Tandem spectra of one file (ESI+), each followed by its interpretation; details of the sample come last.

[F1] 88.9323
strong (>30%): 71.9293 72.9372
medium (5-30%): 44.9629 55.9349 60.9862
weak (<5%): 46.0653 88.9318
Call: Reads as inorganic or metal-containing ion.

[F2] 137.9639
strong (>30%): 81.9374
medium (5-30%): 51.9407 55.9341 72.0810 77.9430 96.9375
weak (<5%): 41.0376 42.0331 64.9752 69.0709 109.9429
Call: Reads as inorganic or metal-containing ion.

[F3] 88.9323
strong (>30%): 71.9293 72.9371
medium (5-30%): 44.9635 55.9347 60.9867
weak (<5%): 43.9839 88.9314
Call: Reads as inorganic or metal-containing ion.

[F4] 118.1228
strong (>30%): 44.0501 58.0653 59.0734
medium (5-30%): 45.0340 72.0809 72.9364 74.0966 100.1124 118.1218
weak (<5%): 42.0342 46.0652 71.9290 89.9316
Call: Likely N,N-Diethylethanolamine, CCN(CC)CCO (C6H15NO, [M+H]+). Class: Organonitrogen compounds.
Peaks:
44.0501 = C2H6N+
45.0340 = C2H5O+
46.0652 = C2H8N+
58.0653 = C3H8N+
72.0809 = C4H10N+
74.0966 = C4H12N+
100.1124 = C6H14N+
118.1218 = C6H16NO+ (precursor)
Chance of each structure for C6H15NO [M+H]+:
N,N-Diethylethanolamine, CCN(CC)CCO: 80%
not listed: 20%

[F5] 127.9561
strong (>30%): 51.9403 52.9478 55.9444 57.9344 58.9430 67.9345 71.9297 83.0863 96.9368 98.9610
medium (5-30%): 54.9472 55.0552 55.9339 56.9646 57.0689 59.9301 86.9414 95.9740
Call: Reads as inorganic or metal-containing ion.

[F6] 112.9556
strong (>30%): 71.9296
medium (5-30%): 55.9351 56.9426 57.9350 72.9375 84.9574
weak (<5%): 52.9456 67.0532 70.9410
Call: Reads as inorganic or metal-containing ion.

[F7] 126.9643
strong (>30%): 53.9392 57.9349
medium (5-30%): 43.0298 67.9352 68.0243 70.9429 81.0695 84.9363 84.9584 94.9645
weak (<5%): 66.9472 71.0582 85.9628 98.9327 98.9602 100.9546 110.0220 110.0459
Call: Reads as inorganic or metal-containing ion.

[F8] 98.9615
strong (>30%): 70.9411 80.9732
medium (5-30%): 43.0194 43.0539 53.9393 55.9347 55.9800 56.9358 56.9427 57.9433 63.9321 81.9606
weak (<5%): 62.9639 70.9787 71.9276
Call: Reads as inorganic or metal-containing ion.

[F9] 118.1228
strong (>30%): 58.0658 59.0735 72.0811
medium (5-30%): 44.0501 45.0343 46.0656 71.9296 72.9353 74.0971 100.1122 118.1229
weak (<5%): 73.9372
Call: Likely N,N-Diethylethanolamine, CCN(CC)CCO (C6H15NO, [M+H]+). Class: Organonitrogen compounds.
Peaks:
44.0501 = C2H6N+
45.0343 = C2H5O+
46.0656 = C2H8N+
58.0658 = C3H8N+
72.0811 = C4H10N+
74.0971 = C4H12N+
100.1122 = C6H14N+
118.1229 = C6H16NO+ (precursor)
Chance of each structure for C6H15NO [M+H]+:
N,N-Diethylethanolamine, CCN(CC)CCO: 80%
not listed: 20%

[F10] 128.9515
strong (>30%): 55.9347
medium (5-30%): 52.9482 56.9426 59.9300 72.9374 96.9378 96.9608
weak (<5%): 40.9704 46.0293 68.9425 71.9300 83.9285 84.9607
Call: Reads as inorganic or metal-containing ion.

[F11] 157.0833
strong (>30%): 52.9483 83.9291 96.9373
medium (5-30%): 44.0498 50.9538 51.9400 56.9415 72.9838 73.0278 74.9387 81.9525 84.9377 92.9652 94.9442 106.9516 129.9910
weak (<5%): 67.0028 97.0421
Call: Reads as inorganic or metal-containing ion.

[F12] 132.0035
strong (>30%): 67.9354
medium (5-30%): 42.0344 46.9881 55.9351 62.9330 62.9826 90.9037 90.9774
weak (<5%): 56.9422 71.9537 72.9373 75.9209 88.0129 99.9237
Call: Reads as inorganic or metal-containing ion.

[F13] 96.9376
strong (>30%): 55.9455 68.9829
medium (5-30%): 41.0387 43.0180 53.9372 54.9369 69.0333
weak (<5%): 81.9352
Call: Reads as inorganic or metal-containing ion.

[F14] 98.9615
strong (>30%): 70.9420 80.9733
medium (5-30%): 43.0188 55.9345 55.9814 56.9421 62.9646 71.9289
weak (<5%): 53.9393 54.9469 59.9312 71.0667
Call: Reads as inorganic or metal-containing ion.

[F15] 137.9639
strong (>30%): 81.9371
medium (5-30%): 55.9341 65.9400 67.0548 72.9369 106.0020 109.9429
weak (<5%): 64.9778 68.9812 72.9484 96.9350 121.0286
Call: Reads as inorganic or metal-containing ion.

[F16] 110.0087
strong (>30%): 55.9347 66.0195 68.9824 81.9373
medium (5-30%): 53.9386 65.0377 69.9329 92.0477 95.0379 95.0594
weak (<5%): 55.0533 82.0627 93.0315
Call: Reads as inorganic or metal-containing ion.

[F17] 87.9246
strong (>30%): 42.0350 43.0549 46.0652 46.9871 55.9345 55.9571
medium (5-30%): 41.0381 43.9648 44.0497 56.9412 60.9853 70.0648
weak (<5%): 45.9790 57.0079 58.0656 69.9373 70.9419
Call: Reads as inorganic or metal-containing ion.

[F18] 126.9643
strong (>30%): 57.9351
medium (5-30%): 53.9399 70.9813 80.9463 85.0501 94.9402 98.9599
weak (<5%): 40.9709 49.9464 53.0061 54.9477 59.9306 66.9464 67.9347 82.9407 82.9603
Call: Reads as inorganic or metal-containing ion.

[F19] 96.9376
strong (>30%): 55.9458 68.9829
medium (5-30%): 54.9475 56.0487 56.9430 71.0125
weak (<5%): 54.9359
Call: Reads as inorganic or metal-containing ion.

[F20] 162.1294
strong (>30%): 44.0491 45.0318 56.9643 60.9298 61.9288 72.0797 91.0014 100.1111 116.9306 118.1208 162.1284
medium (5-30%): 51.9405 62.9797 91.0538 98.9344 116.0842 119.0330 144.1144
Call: Low-mass fragments fit 100.1111 C6H14N+, 72.0797 C4H10N+, 44.0491 C2H6N+. No formula scored well. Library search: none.

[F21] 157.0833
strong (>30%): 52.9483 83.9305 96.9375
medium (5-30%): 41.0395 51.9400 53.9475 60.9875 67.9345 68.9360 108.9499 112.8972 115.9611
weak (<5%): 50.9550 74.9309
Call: Reads as inorganic or metal-containing ion.

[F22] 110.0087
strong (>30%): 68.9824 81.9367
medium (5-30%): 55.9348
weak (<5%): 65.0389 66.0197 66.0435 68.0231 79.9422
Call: Reads as inorganic or metal-containing ion.

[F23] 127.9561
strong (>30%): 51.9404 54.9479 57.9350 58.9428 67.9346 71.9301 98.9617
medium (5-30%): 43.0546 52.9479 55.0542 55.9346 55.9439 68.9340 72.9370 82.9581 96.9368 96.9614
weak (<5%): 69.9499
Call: Reads as inorganic or metal-containing ion.

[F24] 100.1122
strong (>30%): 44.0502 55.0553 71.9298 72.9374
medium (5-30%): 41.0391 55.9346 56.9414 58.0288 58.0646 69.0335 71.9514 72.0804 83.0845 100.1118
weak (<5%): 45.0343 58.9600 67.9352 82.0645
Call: Likely formula C6H13N ([M+H]+, ion C6H14N+). Much of the strong signal is not assigned to this ion.

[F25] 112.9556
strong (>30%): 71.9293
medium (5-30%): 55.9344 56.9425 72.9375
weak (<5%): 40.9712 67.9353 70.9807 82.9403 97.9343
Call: Reads as inorganic or metal-containing ion.

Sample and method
Source: Homo sapiens
Acquired on: 6545 Q-TOF LC/MS
Study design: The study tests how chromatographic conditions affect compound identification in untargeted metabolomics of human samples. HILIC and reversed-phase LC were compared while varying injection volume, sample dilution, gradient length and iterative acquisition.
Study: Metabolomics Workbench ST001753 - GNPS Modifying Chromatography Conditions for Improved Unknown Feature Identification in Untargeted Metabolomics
Tags: GNPS
